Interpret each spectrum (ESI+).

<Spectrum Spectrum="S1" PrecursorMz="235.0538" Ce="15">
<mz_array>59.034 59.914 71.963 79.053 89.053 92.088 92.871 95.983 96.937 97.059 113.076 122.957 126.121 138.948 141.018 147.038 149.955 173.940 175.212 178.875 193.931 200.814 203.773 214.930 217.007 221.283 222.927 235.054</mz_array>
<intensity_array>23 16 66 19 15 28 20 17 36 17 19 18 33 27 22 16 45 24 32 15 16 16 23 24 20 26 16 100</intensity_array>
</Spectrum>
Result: Formula: undetermined. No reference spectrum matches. Retention time: 6.5 min.

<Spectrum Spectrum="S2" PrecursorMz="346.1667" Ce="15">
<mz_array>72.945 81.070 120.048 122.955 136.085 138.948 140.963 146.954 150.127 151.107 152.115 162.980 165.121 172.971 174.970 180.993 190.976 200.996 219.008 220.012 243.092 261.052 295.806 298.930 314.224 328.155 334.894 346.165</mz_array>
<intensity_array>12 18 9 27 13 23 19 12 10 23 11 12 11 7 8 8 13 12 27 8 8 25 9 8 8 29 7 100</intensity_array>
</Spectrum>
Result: Precursor loses H2O to 328.155. Formula: undetermined. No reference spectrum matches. Retention time: 7.0 min.

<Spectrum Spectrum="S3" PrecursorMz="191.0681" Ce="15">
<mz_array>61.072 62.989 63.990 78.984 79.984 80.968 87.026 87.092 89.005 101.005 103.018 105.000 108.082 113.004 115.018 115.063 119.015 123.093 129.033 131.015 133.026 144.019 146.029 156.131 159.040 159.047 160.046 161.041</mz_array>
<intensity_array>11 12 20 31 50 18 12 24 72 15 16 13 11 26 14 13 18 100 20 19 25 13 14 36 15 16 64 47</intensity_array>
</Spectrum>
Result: Formula: undetermined. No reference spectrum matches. Retention time: 6.4 min.

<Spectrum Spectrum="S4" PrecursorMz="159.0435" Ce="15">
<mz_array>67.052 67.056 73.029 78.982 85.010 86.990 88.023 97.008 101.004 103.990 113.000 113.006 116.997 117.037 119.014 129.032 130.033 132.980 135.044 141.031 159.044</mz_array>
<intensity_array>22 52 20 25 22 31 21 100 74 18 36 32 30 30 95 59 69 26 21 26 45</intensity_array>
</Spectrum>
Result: Precursor loses CH2O to 129.032, C3H6 to 116.997. Formula: undetermined. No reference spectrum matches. Retention time: 6.7 min.

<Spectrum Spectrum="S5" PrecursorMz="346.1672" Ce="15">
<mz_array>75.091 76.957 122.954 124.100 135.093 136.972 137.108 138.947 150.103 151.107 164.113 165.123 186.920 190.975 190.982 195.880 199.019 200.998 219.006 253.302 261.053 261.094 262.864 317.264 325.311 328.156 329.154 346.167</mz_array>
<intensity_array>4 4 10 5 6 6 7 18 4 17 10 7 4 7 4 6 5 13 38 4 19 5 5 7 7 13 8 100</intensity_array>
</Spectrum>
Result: Precursor loses H2O to 328.156. Formula: undetermined. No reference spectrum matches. Retention time: 6.8 min.

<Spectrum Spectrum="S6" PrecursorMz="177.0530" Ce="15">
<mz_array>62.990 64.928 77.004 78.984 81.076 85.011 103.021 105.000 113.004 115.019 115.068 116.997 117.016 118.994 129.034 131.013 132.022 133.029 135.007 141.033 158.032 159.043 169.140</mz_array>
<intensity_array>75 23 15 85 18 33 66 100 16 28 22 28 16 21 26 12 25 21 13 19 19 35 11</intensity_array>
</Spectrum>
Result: Precursor loses H2O to 159.043, 2 H2O to 141.033, C3H6 to 135.007. Formula: undetermined. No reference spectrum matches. Retention time: 6.7 min.

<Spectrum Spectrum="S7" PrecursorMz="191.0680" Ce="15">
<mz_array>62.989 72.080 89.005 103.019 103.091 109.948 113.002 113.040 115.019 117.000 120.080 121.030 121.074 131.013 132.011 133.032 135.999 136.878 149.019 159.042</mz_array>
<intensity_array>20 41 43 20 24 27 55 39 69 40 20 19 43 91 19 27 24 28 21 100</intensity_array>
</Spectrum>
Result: Precursor loses CH4O to 159.042. Formula: undetermined. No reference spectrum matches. Retention time: 6.6 min.

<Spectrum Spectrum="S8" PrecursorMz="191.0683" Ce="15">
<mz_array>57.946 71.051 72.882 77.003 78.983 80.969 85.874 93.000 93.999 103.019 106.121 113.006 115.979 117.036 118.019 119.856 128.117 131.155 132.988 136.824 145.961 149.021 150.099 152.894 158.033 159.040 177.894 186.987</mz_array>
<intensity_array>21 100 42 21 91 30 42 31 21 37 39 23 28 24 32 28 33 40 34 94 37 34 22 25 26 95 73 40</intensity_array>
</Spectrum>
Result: Precursor loses C3H6 to 149.021. Formula: undetermined. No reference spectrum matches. Retention time: 7.0 min.

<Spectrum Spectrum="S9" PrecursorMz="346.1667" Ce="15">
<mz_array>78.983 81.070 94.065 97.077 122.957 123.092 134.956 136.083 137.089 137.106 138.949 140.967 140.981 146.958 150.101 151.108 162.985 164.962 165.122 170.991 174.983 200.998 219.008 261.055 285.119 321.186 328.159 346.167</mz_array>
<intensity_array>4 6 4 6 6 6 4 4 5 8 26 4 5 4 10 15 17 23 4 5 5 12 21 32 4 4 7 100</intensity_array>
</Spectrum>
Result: Formula: undetermined. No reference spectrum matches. Retention time: 7.0 min.

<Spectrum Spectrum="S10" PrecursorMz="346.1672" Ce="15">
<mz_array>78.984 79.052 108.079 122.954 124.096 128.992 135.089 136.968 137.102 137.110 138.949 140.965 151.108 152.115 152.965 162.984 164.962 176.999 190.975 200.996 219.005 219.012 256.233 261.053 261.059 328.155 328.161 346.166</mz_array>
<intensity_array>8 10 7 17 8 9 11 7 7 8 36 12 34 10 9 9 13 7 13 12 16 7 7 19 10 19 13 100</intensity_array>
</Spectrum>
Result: Precursor loses H2O to 328.155. Formula: undetermined. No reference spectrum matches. Retention time: 6.8 min.

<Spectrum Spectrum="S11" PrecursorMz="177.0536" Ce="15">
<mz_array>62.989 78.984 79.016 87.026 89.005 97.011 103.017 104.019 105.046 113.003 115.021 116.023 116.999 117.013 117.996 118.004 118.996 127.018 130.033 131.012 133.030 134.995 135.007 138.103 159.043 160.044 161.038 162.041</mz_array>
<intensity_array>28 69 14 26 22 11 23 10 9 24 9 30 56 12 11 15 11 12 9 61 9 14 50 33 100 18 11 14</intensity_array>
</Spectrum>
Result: Precursor loses H2O to 159.043, C3H6 to 135.007, C2H6O to 131.012. Formula: undetermined. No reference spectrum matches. Retention time: 6.6 min.

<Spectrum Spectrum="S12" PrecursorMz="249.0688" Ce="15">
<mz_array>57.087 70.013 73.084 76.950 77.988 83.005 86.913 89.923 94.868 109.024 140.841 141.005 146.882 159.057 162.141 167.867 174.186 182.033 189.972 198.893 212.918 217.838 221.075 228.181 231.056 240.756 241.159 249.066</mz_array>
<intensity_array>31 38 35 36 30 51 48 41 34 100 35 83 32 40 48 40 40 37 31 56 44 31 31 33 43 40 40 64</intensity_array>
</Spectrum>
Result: Precursor loses H2O to 231.056, CO to 221.075. Formula: undetermined. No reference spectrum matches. Retention time: 6.6 min.

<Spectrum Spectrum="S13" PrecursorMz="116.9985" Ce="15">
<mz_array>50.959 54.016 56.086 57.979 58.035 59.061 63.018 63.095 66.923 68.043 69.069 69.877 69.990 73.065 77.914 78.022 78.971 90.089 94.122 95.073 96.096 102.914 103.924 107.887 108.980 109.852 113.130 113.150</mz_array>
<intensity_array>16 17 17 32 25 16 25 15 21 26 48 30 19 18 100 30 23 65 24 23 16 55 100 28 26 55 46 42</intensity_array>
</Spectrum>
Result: Formula: undetermined. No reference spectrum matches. Retention time: 6.4 min.

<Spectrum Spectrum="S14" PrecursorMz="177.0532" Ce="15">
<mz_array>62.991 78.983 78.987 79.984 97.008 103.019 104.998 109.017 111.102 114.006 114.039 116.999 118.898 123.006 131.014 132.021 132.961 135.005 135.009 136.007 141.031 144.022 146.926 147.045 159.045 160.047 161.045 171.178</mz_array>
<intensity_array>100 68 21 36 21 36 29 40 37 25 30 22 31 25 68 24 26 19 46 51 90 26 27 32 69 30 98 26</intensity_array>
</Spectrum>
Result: Precursor loses 2 H2O to 141.031, C3H6 to 135.005. Formula: undetermined. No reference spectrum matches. Retention time: 6.9 min.

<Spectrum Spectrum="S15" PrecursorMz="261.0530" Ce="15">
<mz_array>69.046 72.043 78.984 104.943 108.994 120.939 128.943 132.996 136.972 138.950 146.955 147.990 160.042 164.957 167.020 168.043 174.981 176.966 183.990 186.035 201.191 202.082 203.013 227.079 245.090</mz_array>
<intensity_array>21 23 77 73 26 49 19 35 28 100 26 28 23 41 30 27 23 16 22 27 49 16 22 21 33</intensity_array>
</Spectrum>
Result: Formula: undetermined. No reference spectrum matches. Retention time: 6.9 min.

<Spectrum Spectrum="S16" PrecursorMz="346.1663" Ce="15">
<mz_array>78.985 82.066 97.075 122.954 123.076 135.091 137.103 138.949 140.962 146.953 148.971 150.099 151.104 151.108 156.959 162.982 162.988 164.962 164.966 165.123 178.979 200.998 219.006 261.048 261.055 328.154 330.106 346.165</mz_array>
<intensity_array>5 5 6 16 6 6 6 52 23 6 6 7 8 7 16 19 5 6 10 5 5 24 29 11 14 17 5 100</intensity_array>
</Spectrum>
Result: Precursor loses H2O to 328.154. Formula: undetermined. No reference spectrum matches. Retention time: 6.5 min.

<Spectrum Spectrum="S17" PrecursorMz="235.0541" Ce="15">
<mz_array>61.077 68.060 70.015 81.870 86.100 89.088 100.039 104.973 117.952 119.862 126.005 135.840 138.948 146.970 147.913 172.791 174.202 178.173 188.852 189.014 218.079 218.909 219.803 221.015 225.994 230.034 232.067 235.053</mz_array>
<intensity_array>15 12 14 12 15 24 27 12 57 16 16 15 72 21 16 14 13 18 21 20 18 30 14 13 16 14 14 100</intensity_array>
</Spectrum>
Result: Formula: undetermined. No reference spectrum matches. Retention time: 6.8 min.

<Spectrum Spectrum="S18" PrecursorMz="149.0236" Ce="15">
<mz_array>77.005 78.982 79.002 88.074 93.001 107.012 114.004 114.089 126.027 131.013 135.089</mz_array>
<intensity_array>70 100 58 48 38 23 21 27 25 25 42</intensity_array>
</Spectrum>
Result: Precursor loses H2O to 131.013, C2H2O to 107.012. Formula: undetermined. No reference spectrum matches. Retention time: 6.6 min.

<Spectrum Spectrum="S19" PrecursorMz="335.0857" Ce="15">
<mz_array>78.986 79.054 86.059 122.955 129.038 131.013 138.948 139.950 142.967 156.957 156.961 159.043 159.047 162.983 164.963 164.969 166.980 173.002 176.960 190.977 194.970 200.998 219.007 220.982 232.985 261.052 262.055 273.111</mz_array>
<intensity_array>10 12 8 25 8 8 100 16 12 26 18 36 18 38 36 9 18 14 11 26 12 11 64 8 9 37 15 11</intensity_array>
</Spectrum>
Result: Formula: undetermined. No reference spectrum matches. Retention time: 7.0 min.

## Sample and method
Acquired on: Waters SYNAPT G2-S
